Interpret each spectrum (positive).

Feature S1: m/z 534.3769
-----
70.0652 [3]
93.0700 [5] <C7H9+>
95.0854 [3]
112.9023 [3]
161.0957 [4]
165.0921 [4]
241.2889 [3]
255.2098 [4]
281.2260 [5] <C21H29+>
299.2366 [32] <C21H31O+>
317.2481 [17] <C21H33O2+>
390.7598 [3]
427.3184 [29]
456.3470 [23] <C29H46NO3+ (loss of C2H6O3)>
474.3574 [100] <C29H48NO4+ (loss of C2H4O2)>
516.3668 [5] <C31H50NO5+ (loss of H2O)>
534.3766 [20] <C31H52NO6+ precursor>
-----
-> C31H52NO6+; most likely C31H51NO6 as [M+H]+. No structure assigned. Class: Steroids and steroid derivatives. (p = 0.73). Retention 4.7 min.

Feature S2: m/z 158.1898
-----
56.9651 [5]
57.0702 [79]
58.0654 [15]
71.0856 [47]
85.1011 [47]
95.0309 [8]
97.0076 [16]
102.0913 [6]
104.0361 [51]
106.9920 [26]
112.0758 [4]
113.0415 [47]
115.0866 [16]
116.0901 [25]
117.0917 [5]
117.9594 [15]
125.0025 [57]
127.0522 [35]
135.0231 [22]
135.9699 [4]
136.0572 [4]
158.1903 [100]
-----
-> The ion is C10H24N+. Retention 4.7 min.

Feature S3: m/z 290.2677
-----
67.0544 [1]
81.0698 [1]
88.0758 [4] <C4H10NO+>
95.0491 [2] <C6H7O+>
102.0914 [2] <C5H12NO+>
109.0646 [1]
147.0803 [1]
149.0118 [1]
173.0597 [1]
177.0074 [2]
185.0484 [6]
203.0588 [8]
216.0751 [3]
228.2320 [47] <C14H30NO+ (loss of C2H6O2)>
241.1224 [2]
242.1254 [1]
259.1323 [2]
260.1361 [1]
271.1325 [4]
272.1353 [2]
272.2581 [4] <C16H34NO2+ (loss of H2O)>
290.2686 [100] <C16H36NO3+ precursor>
-----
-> [M+H]+ of C16H35NO3; probably 2-[decyl-[2-(2-hydroxyethoxy)ethyl]amino]ethanol, CCCCCCCCCCN(CCO)CCOCCO or a near isomer. Class: Organonitrogen compounds. (p = 0.73). Retention 4.7 min.
Candidates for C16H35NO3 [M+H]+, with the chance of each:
73% 2-[decyl-[2-(2-hydroxyethoxy)ethyl]amino]ethanol, CCCCCCCCCCN(CCO)CCOCCO
27% other

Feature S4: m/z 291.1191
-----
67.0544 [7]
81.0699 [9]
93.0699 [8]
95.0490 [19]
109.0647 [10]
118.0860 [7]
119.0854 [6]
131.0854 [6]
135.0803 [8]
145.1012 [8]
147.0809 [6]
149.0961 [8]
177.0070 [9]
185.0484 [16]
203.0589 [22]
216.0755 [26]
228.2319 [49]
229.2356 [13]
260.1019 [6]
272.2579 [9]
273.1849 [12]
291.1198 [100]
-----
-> Low-mass fragments fit 149.0961 C10H13O+, 145.1012 C11H13+, 135.0803 C9H11O+, 131.0854 C10H11+, 119.0854 C9H11+, 118.0860 C5H12NO2+, 109.0647 C7H9O+, 95.0490 C6H7O+, 93.0699 C7H9+, 81.0699 C6H9+, 67.0544 C5H7+. No confident formula. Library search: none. Retention 4.7 min.

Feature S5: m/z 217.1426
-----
67.0544 [7] <C5H7+>
69.0699 [27] <C5H9+>
81.0698 [14] <C6H9+>
83.0855 [7] <C6H11+>
93.0699 [13] <C7H9+>
95.0855 [14] <C7H11+>
97.0647 [23] <C6H9O+>
107.0855 [16] <C8H11+>
109.1010 [7] <C8H13+>
111.0804 [8] <C7H11O+>
111.1169 [7] <C8H15+>
121.1012 [9] <C9H13+ (loss of C2H8O4)>
131.0014 [6]
134.9536 [6]
135.1168 [100] <C10H15+ (loss of CH6O4)>
149.0120 [17]
152.9645 [8]
153.1273 [68] <C10H17O+ (loss of CH2O2 + H2O)>
163.1116 [11] <C11H15O+ (loss of 3 H2O)>
177.0069 [12]
193.0765 [6]
217.1418 [30] <C11H21O4+ precursor>
-----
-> Likely Undecanedioic acid, O=C(O)CCCCCCCCCC(=O)O (C11H20O4, [M+H]+). Class: Fatty Acyls. (p = 0.78). Retention 4.7 min.
Candidates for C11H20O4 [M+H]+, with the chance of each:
78% Undecanedioic acid, O=C(O)CCCCCCCCCC(=O)O
22% other

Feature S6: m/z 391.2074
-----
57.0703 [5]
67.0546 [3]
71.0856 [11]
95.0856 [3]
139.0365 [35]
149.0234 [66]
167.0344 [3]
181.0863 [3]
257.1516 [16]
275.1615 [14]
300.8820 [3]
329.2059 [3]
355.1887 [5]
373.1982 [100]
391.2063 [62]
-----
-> Losses from the precursor: H2O to 373.1982. Low-mass fragments fit 71.0856 C5H11+, 57.0703 C4H9+. Tentative formulas, best first: C20H32NaO6+ (score 0.27, explains 93%). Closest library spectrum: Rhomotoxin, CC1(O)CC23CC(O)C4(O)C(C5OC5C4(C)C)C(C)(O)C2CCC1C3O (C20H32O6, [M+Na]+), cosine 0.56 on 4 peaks; too weak to name it. Retention 4.7 min.

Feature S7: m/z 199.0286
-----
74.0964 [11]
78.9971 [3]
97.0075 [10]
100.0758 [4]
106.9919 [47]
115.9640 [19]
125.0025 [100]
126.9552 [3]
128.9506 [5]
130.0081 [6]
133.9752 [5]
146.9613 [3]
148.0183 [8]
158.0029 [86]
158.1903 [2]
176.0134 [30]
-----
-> Likely inorganic or metal-containing ion. A better scan would help confirm this. (p = 0.78). Retention 4.8 min.

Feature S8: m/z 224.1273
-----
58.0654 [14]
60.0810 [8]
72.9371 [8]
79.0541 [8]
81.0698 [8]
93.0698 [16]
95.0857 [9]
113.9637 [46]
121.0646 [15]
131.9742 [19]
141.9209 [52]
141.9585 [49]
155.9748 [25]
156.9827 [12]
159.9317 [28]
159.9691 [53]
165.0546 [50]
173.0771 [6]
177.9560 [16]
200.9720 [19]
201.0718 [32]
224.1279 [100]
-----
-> Tentative composition C12H18NO3+. The call may need more than this one scan. Much of the strong signal is not assigned to this ion. Retention 4.8 min.

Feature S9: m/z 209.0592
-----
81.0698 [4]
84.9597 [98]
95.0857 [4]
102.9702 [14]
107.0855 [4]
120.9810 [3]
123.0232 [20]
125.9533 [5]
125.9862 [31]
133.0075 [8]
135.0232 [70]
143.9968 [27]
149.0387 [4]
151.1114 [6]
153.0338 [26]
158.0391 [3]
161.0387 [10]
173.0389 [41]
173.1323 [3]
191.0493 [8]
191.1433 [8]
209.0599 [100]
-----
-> Likely calcium adduct ion: CaC8H13N2O2+. A better scan would help confirm this. (p = 0.80). Retention 4.8 min.

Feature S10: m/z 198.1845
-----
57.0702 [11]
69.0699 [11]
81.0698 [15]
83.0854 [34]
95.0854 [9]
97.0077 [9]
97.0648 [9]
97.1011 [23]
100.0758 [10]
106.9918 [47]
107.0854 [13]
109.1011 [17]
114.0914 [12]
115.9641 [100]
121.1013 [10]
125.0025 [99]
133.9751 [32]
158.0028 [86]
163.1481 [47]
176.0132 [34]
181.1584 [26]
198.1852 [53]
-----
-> Tentative composition C12H24NO+. Much of the strong signal is not assigned to this ion. Retention 4.8 min.

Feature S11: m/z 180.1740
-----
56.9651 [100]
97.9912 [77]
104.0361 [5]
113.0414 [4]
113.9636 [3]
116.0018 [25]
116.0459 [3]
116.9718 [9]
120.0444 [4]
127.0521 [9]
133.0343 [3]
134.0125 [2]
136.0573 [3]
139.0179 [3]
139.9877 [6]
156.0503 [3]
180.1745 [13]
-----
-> Tentative composition C12H22N+. This ion alone may not settle the call. Much of the strong signal is not assigned to this ion. Retention 4.8 min.

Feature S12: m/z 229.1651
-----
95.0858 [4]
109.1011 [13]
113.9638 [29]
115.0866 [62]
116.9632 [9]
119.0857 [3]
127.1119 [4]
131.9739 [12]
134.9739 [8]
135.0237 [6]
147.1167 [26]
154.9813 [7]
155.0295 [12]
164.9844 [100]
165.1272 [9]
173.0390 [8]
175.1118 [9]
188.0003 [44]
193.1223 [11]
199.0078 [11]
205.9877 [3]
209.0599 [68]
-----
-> The ion is C10H21N4O2+. A better scan would help confirm this. Much of the strong signal is not assigned to this ion. Retention 4.9 min.

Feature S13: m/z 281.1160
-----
84.9596 [19]
102.9701 [2]
107.0490 [6] <C7H7O+>
133.0647 [89] <C9H9O+>
149.0597 [9] <C9H9O2+>
189.0553 [3]
195.0626 [5]
199.0388 [37] <C12H7O3+ (loss of C6H10)>
207.1378 [4]
217.0494 [100]
235.0599 [10]
235.1112 [3]
240.0658 [10]
245.0961 [8] <C18H13O+ (loss of 2 H2O)>
263.1057 [20] <C18H15O2+ (loss of H2O)>
281.1122 [4]
-----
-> The ion is C18H17O3+. This ion alone may not settle the call. (p = 0.98). Retention 4.9 min.

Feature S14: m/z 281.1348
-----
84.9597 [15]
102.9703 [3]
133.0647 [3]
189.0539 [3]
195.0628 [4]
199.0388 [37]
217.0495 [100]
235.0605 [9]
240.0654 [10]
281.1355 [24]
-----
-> Tentative composition C13H22NaO5+. This ion alone may not settle the call. Much of the strong signal is not assigned to this ion. Retention 4.9 min.

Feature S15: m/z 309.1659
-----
81.0697 [64] <C6H9+>
83.0854 [17] <C6H11+>
93.0699 [41] <C7H9+>
95.0855 [47] <C7H11+>
99.0805 [100] <C6H11O+>
107.0853 [18] <C8H11+>
109.0648 [52] <C7H9O+>
109.1012 [19] <C8H13+>
113.0597 [32] <C6H9O2+>
119.0859 [19] <C9H11+>
121.1008 [17] <C9H13+>
123.0803 [40] <C8H11O+>
127.0753 [41] <C7H11O2+>
131.0855 [29] <C10H11+>
135.1169 [35] <C10H15+>
149.0961 [17] <C10H13O+>
159.1159 [23] <C12H15+>
249.1015 [32]
255.1741 [28]
273.1835 [55]
291.1957 [64]
309.1664 [64] <C15H26NaO5+ precursor>
-----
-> Tentative composition C15H26NaO5+. The call may need more than this one scan. (p = 0.64). Retention 4.9 min.

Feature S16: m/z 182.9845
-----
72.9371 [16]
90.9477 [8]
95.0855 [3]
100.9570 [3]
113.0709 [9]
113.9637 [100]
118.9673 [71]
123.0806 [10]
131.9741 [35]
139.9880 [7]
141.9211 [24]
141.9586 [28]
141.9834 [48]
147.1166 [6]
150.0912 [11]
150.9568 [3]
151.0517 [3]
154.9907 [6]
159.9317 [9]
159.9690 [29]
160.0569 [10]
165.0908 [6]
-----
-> Likely inorganic or metal-containing ion. (p = 0.80). Retention 4.9 min.

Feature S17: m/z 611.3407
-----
108.0809 [4] <C7H10N+>
126.0914 [3]
150.0912 [22] <C9H12NO+>
168.1019 [100] <C9H14NO2+>
275.1750 [25] <C16H23N2O2+>
293.1859 [29] <C16H25N2O3+>
-----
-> Tentative composition C33H47N4O7+. A better scan would help confirm this. (p = 0.83). Retention 4.9 min.

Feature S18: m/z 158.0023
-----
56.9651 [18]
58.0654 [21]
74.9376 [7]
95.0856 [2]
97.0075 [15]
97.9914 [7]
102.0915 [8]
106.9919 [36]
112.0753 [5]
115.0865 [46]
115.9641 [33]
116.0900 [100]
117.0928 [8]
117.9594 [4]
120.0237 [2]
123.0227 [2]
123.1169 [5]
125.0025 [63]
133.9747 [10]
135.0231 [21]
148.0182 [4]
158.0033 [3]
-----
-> Likely calcium adduct ion: CaC6H4N3+. (p = 0.63). Retention 5.0 min.

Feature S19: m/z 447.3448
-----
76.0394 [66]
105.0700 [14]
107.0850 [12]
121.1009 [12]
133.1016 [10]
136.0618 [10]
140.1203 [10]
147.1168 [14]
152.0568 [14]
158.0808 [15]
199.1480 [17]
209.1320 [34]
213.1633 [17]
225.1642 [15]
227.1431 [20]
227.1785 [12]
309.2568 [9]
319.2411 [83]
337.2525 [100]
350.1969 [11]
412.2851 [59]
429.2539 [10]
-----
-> Tentative composition C28H47O4+. A better scan would help confirm this. Much of the strong signal is not assigned to this ion. Retention 5.0 min.

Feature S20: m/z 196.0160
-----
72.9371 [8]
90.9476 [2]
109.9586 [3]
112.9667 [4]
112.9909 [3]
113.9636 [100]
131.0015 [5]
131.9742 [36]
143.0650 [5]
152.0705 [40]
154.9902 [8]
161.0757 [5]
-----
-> Likely iron adduct ion: FeC6H10N3O+. (p = 0.86). Retention 5.0 min.

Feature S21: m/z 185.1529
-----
55.0545 [15] <C4H7+>
57.0702 [19] <C4H9+>
67.0543 [7] <C5H7+>
69.0699 [51] <C5H9+>
71.0491 [9] <C4H7O+>
71.0855 [12] <C5H11+>
81.0699 [19] <C6H9+>
83.0854 [60] <C6H11+>
85.0646 [6] <C5H9O+>
93.0698 [30] <C7H9+ (loss of C4H12O2)>
95.0854 [17] <C7H11+ (loss of C4H10O2)>
97.0647 [22] <C6H9O+ (loss of C5H12O)>
97.1011 [13] <C7H13+ (loss of C4H8O2)>
107.0854 [28] <C8H11+ (loss of C3H10O2)>
109.1011 [17] <C8H13+ (loss of C3H8O2)>
111.0804 [21] <C7H11O+ (loss of C4H10O)>
121.1011 [21] <C9H13+ (loss of C2H8O2)>
123.1167 [7] <C9H15+ (loss of C2H6O2)>
125.0961 [9] <C8H13O+ (loss of C3H8O)>
125.1324 [9] <C9H17+ (loss of C2H4O2)>
149.1324 [100] <C11H17+ (loss of 2 H2O)>
167.1429 [46] <C11H19O+ (loss of H2O)>
-----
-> [M+H]+ of C11H20O2; probably delta-Undecalactone, CCCCCCC1CCCC(=O)O1 or a near isomer. (p = 0.73). Retention 5.0 min.
Candidates, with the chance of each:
23% delta-Undecalactone, CCCCCCC1CCCC(=O)O1 as [M+H]+
5% 3S-hydroxy-undecanoic acid, CCCCCCCCC(O)CC(=O)O as [M+H-H2O]+
5% gamma-Undecalactone, CCCCCCCC1CCC(=O)O1 as [M+H]+
4% CCCCCCC1(C)CCC(=O)O1 as [M+H]+
63% other

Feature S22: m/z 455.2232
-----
81.0695 [2]
95.0857 [2]
119.0848 [3] <C9H11+>
121.1011 [2]
125.0964 [3] <C8H13O+>
135.1170 [2]
147.1171 [2] <C11H15+>
159.1167 [2]
161.1328 [2]
171.1013 [2]
189.1115 [9] <C9H17O4+>
201.1636 [2]
211.0936 [56] <C9H16NaO4+>
213.1636 [2]
245.1376 [13] <C12H21O5+>
267.1198 [40] <C12H20NaO5+>
285.1183 [3] <C10H21O9+>
455.2240 [100] <C21H36NaO9+ precursor>
-----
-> Tentative composition C21H36NaO9+. Retention 5.0 min.

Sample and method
Source: Gorilla gorilla
MS platform: Q Exactive
Preparation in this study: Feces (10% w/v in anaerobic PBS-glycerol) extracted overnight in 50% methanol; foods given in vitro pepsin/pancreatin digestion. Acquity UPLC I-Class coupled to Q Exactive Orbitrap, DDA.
Material: feces
Method: LC-MS/MS, Q Exactive, DDA
Extract: 50% methanol
Project: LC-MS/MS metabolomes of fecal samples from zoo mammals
Tags: Feces
Repository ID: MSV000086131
